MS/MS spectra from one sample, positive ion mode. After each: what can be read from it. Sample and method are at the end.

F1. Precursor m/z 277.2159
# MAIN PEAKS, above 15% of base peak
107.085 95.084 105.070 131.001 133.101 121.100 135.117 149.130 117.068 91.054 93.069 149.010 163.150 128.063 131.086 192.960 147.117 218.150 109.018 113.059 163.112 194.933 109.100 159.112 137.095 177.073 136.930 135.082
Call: Peaks explained: 135.117 C10H15+, 133.101 C10H13+, 121.100 C9H13+, 107.085 C8H11+, 105.070 C8H9+, 95.084 C7H11+. Composition C18H29O2+; not identified further. RT 9.0 min.

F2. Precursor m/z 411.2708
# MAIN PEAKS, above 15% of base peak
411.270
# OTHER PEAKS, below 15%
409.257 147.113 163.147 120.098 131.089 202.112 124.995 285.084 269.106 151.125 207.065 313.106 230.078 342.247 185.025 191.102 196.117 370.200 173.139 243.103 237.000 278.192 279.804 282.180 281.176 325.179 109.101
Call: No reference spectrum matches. No confident formula. Small ions: 163.147 C12H19+, 109.101 C8H13+. RT 7.2 min.

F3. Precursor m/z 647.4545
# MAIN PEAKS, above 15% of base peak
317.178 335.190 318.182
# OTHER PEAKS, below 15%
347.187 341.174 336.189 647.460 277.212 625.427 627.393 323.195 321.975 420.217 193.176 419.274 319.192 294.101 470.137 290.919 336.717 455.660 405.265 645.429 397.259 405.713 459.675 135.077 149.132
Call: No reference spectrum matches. No confident formula. Small ions: 149.132 C11H17+. RT 10.5 min.

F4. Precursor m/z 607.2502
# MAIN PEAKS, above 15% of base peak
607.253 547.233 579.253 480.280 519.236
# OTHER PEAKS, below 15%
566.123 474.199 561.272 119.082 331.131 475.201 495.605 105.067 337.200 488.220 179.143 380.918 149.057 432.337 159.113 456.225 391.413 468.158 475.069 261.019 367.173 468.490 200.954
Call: Assigned ions: 579.253 C31H40NaO9+, 547.233 C32H35O8+. Tentative composition C32H40NaO10+. RT 10.1 min.

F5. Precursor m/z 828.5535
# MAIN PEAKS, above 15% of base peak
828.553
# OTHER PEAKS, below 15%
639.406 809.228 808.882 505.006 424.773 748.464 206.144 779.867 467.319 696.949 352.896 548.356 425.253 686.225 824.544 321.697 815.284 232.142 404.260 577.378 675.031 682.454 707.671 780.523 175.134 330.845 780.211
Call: Tentative composition C46H80NNaO8P+. Another ion of the same compound would help confirm this. RT 14.0 min.

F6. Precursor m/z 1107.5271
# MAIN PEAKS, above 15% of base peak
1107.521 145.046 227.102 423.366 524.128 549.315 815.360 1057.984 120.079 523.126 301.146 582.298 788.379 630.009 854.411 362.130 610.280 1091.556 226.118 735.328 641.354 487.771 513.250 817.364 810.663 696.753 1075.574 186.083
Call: Composition C54H84NaO22+; not identified further. Another ion of the same compound would help confirm this. RT 7.3 min.

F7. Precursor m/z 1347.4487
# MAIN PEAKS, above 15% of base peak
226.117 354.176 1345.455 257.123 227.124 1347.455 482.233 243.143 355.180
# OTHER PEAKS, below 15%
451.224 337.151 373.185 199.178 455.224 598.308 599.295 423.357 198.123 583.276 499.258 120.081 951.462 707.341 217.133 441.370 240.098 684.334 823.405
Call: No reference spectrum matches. No confident formula. Small ions: 120.081 C8H10N+. RT 6.9 min.

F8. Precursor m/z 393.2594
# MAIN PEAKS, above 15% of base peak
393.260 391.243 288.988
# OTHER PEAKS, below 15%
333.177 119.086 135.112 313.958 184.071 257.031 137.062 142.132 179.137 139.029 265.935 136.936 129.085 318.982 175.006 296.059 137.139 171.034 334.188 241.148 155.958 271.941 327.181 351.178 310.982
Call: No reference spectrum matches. No confident formula. Small ions: 135.112 C5H15N2O2+, 119.086 C9H11+. RT 8.2 min.

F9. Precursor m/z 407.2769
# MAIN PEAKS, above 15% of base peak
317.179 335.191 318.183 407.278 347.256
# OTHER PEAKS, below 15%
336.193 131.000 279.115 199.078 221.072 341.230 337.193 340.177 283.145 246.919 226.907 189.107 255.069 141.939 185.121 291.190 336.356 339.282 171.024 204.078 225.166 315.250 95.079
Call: Peaks explained: 347.256 C22H35O3+, 341.230 C19H33O5+, 315.250 C18H35O4+. Tentative composition C24H39O5+. Much of the strong signal is not assigned to this ion. RT 10.4 min.

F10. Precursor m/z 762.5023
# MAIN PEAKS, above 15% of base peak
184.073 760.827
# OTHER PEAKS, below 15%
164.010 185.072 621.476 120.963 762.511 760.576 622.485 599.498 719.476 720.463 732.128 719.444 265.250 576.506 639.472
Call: Composition C41H74NNaO8P+; not identified further. Another ion of the same compound would help confirm this. Estimated probability 0.93. RT 13.0 min.

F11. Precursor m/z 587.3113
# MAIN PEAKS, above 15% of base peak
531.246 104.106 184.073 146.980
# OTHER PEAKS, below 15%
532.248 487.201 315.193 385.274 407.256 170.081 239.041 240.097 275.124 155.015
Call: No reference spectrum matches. No confident formula. Precursor loses C4H8 to 531.246. Small ions: 104.106 C5H14NO+. Often a marker: 104.106 (choline); isomers are possible. RT 8.6 min.

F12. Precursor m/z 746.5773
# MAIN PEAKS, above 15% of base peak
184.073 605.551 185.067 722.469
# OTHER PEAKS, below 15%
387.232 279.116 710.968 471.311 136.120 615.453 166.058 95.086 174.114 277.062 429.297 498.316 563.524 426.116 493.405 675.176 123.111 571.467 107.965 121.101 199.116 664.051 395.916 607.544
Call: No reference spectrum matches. No confident formula. Small ions: 121.101 C9H13+, 95.086 C7H11+. RT 12.7 min.

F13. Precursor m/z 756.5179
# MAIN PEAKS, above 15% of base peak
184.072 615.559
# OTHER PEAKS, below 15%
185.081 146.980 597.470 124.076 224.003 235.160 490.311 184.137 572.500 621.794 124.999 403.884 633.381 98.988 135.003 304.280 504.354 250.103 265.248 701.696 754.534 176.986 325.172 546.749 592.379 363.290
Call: Main product ions: 185.081 C9H13O4+, 184.072 C5H15NO4P+. Tentatively the lipid PS 35:2 (C41H76NO10P, [M+H-H2O]+). Estimated probability 0.64. RT 12.7 min.

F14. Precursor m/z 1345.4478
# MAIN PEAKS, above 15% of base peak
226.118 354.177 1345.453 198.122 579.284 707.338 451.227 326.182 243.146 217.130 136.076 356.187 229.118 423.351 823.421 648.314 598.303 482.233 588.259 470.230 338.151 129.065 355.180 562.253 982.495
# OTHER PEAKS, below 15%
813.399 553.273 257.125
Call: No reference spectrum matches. No confident formula. Small ions: 136.076 C8H10NO+, 129.065 C5H9N2O2+. Often a marker: 136.076 (tyrosine immonium); isomers are possible. RT 6.9 min.

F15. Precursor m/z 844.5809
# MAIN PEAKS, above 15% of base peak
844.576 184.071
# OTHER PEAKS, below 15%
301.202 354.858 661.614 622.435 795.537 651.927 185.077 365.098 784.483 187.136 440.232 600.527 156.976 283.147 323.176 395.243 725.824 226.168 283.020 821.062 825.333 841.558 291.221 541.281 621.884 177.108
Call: Tentative composition C47H84NNaO8P+. Another ion of the same compound would help confirm this. RT 13.1 min.

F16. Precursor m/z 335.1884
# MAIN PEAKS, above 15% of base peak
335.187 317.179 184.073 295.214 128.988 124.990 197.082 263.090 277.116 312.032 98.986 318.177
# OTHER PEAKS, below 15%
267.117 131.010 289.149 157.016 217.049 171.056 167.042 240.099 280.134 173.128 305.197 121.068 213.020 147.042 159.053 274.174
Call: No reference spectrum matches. No confident formula. Precursor loses H2O to 317.179. RT 8.9 min.

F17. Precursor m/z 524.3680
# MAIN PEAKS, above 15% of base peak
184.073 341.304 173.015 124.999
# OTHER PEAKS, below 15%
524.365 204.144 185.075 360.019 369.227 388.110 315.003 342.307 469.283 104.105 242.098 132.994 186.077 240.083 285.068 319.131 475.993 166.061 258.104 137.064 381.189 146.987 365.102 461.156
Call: Fragment formulas: 341.304 C21H41O3+, 184.073 C5H15NO4P+. Tentative composition C26H55NO7P+. Estimated probability 0.82. RT 9.4 min.

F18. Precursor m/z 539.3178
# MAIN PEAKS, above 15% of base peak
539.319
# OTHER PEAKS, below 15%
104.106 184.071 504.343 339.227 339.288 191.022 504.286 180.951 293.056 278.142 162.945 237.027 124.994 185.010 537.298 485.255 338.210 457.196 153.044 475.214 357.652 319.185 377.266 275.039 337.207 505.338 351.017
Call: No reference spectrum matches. No confident formula. Precursor loses C6H10O5 to 377.266. Small ions: 104.106 C5H14NO+. Often a marker: 104.106 (choline); isomers are possible. RT 9.0 min.

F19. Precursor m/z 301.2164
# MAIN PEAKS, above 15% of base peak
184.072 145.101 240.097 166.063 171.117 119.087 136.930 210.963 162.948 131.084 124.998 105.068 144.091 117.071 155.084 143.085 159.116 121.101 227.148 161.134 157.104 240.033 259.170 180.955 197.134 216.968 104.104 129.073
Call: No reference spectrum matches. No confident formula. Precursor loses C3H6 to 259.170. Small ions: 171.117 C13H15+, 145.101 C11H13+, 143.085 C11H11+, 121.101 C9H13+. RT 8.8 min.

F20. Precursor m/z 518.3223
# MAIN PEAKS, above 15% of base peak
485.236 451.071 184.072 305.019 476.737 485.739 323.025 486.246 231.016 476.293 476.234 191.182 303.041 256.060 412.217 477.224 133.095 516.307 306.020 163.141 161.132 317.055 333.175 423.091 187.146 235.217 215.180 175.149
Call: Tentative composition C26H49NO7P+. Another ion of the same compound would help confirm this. Much of the strong signal is not assigned to this ion. RT 7.1 min.

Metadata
Source given for the study: Mus musculus
Acquired on: maXis
Preparation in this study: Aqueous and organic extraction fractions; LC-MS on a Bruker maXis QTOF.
Extract: aqueous
Material: chow diet
Study: Mouse dataset
Tags: Mouse
Repository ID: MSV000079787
